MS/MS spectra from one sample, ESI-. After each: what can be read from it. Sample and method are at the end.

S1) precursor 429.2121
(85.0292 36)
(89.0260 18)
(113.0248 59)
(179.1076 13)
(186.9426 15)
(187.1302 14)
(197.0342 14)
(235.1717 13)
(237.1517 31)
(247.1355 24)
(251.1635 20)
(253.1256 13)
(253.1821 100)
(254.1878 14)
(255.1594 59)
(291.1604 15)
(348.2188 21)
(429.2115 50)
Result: Best ion formula, uncertain: C21H33O9-. Confidence 0.54. RT = 6.7 min CE 15.

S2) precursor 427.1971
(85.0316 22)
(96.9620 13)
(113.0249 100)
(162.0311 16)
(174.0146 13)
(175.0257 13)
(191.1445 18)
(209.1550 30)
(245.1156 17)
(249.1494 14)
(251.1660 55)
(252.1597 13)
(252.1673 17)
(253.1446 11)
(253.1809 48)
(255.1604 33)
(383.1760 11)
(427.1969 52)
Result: Best ion formula, uncertain: C21H31O9-. Confidence 0.53. RT = 6.8 min CE 15.

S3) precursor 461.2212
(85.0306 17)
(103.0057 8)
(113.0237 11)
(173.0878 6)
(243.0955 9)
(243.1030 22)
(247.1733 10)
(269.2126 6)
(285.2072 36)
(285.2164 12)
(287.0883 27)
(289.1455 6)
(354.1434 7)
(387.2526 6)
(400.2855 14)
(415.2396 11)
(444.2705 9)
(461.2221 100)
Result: Best ion formula, uncertain: C25H33O8-. A better scan would help confirm this. RT = 6.8 min CE 15.

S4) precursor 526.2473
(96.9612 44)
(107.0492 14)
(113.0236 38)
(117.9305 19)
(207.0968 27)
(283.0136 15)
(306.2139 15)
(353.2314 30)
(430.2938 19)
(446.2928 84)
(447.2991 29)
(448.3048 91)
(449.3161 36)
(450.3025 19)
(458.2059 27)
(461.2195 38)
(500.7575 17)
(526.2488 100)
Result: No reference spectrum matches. Formula candidates: C26H42NO6P2- 0.29. Precursor loses SO3 to 446.2928. RT = 6.8 min CE 15.

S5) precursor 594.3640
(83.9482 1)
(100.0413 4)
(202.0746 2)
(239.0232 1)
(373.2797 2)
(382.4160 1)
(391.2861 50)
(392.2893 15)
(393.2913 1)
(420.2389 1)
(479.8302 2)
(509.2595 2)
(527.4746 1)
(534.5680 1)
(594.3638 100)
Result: Tentatively CC(=O)NC1C(OC2CC3C4CCC(C(C)CCC(=O)O)C4(C)CCC3C3(C)CCC(O)CC23)OC(CO)C(O)C1O or a related isomer (C32H53NO9, [M-H]-). Class: Steroids and steroid derivatives. This ion alone may not settle the call. Confidence 0.51. RT = 6.8 min CE 15.

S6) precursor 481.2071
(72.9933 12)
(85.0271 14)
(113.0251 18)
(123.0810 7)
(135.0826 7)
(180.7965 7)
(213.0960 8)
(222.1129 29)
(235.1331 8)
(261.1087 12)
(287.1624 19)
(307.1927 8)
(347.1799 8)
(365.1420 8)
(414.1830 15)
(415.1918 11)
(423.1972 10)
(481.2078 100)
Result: Best ion formula, uncertain: C24H33O10-. A better scan would help confirm this. RT = 6.9 min CE 15.

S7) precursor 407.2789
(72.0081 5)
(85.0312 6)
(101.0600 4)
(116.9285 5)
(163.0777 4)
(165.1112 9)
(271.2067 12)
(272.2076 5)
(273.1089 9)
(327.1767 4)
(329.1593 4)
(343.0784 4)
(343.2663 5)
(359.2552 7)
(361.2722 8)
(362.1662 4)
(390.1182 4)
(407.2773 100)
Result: Best ion formula, uncertain: C24H39O5-. RT = 6.9 min CE 15.

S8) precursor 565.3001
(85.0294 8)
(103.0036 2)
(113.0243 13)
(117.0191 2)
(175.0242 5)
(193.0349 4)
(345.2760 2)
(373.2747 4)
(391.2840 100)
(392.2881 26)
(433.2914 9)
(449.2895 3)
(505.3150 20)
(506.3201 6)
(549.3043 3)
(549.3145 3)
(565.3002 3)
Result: C30H45O10-; most likely C30H46O10 as [M-H]-. No structure assigned. A better scan would help confirm this. Confidence 0.81. RT = 6.9 min CE 15.

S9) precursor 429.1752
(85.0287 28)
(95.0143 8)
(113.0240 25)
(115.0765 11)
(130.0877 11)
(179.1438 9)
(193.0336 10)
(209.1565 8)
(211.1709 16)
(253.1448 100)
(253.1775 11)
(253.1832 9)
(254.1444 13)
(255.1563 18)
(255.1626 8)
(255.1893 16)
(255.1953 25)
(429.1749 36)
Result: Best ion formula, uncertain: C20H29O10-. Confidence 0.56. RT = 7.0 min CE 15.

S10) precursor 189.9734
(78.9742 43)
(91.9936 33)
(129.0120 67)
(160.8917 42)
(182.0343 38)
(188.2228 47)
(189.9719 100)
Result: Ion formula C6H5ClNO2S-; adduct and structure open. A better scan would help confirm this. RT = 7.0 min CE 15.

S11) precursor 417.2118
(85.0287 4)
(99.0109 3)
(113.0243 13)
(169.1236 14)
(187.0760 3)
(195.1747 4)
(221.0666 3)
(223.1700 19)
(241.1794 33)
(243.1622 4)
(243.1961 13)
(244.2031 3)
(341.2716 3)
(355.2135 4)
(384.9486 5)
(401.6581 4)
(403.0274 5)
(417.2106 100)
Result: Best ion formula, uncertain: C20H33O9-. Confidence 0.72. RT = 7.1 min CE 15.

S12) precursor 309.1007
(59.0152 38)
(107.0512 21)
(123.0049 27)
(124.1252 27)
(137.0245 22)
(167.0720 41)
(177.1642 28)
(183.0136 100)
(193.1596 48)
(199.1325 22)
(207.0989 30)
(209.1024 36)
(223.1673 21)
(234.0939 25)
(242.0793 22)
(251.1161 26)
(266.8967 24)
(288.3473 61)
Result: Ion formula C12H21O7S-; adduct and structure open. A better scan would help confirm this. Much of the strong signal is not assigned to this ion. RT = 7.1 min CE 15.

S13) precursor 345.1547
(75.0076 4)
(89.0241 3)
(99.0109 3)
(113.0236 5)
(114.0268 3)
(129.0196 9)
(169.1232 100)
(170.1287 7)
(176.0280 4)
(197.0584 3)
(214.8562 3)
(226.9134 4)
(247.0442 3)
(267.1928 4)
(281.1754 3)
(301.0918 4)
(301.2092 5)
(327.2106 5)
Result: C16H25O8-; most likely C16H26O8 as [M-H]-. No structure assigned. Confidence 0.70. RT = 7.1 min CE 15.

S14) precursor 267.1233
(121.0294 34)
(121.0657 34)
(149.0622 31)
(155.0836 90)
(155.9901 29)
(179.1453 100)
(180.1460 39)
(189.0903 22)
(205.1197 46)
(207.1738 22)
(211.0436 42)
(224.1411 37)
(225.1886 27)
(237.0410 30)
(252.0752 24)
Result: Best ion formula, uncertain: C14H19O5-. RT = 7.1 min CE 15.

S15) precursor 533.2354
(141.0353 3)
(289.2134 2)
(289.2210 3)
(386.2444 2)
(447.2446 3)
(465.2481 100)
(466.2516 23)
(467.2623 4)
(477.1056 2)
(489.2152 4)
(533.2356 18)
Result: Tentatively Androsterone glucuronide, CC12CCC3C(CCC4CC(OC5OC(C(=O)O)C(O)C(O)C5O)CCC43C)C1CCC2=O or a related isomer (C25H38O8, [M-H+HCOONa]-). This ion alone may not settle the call. Confidence 0.52. RT = 7.2 min CE 15.

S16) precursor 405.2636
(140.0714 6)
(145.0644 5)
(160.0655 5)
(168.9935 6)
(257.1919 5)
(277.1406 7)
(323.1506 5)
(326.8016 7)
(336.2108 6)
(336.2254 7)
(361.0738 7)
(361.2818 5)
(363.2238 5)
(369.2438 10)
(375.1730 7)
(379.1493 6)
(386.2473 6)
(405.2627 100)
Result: Best ion formula, uncertain: C24H37O5-. RT = 7.2 min CE 15.

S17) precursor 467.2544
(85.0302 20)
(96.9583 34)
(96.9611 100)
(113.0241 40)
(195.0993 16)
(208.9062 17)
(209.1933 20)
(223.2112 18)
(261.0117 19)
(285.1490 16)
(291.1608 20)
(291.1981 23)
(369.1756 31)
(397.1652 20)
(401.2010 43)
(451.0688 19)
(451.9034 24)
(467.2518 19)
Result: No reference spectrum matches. No formula scored well. RT = 7.2 min CE 15.

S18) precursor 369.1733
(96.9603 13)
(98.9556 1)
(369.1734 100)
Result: Likely epiandrosterone sulfate, CC12CCC3C(CCC4CC(OS(=O)(=O)O)CCC43C)C1CCC2=O (C19H30O5S, [M-H]-). Class: Steroids and steroid derivatives. Confidence 0.78. RT = 7.2 min CE 15.
Chance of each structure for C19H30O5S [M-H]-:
0.78 epiandrosterone sulfate, CC12CCC3C(CCC4CC(OS(=O)(=O)O)CCC43C)C1CCC2=O
0.05 4-androsten-3beta,17beta-diol 17-sulfate, CC12CCC(O)C=C1CCC1C2CCC2(C)C(OS(=O)(=O)O)CCC12
0.17 something else

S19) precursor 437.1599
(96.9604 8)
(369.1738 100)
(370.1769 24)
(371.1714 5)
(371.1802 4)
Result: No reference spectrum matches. Formula candidates: C22H29O7S- 0.11. RT = 7.2 min CE 15.

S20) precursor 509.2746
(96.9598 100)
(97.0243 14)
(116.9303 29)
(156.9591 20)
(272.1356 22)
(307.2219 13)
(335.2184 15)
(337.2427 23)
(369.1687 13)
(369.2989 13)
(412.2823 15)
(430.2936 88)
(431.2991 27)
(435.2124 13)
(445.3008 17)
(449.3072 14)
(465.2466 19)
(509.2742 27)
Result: Best ion formula, uncertain: C27H41O9-. A better scan would help confirm this. Much of the strong signal is not assigned to this ion. RT = 7.2 min CE 15.

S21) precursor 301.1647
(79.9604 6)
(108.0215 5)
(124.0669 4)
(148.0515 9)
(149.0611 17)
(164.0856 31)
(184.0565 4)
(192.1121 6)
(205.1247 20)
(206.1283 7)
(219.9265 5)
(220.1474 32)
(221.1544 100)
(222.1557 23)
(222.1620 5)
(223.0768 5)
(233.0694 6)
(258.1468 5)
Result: Best ion formula, uncertain: C15H25O6-. Confidence 0.54. RT = 7.3 min CE 15.

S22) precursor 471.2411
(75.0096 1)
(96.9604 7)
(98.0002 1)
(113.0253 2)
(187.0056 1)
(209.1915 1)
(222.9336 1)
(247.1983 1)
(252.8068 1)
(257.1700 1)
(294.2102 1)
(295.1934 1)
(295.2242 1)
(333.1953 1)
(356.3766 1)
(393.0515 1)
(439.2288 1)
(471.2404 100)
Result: C24H39O7S-; most likely C24H40O7S as [M-H]-. No structure assigned. Class: Steroids and steroid derivatives. A better scan would help confirm this. Confidence 0.92. RT = 7.3 min CE 15.
Chance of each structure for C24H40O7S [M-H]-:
0.04 Ursodeoxycholic acid 3-sulfate, CC(CCC(=O)O)C1CCC2C3C(O)CC4CC(OS(=O)(=O)O)CCC4(C)C3CCC12C
0.04 3-Ketopetromyzonol sulfate, CC(CCCOS(=O)(=O)O)C1CCC2C3C(O)CC4CC(=O)CCC4(C)C3CC(O)C12C
0.04 deoxycholic acid 12-sulfate, CC(CCC(=O)O)C1CCC2C3CCC4CC(O)CCC4(C)C3CC(OS(=O)(=O)O)C12C
0.03 Chenodeoxycholic acid sulfate, CC(CCC(=O)O)C1CCC2C3C(OS(=O)(=O)O)CC4CC(O)CCC4(C)C3CCC12C
0.85 something else

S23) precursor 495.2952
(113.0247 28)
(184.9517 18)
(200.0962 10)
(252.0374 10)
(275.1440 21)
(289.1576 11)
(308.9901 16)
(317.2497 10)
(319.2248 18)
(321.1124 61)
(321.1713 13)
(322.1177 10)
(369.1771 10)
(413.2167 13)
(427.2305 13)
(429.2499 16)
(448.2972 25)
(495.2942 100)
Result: Ion formula C27H43O8-; adduct and structure open. A better scan would help confirm this. RT = 7.3 min CE 15.

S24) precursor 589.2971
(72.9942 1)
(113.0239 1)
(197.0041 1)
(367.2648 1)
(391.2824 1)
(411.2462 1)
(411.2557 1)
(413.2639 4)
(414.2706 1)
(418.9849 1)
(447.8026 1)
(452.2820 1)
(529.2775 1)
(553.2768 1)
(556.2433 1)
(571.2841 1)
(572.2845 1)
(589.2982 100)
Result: Best ion formula, uncertain: C30H46NaO10-. This ion alone may not settle the call. RT = 7.4 min CE 15.

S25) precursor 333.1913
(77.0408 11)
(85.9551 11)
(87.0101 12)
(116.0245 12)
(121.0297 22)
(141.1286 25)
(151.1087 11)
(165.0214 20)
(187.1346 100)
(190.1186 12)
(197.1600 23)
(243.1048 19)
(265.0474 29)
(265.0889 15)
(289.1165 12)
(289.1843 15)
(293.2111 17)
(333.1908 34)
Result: Best ion formula, uncertain: C16H29O7-. RT = 7.4 min CE 15.

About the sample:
Instrument: Waters SYNAPT G2-S
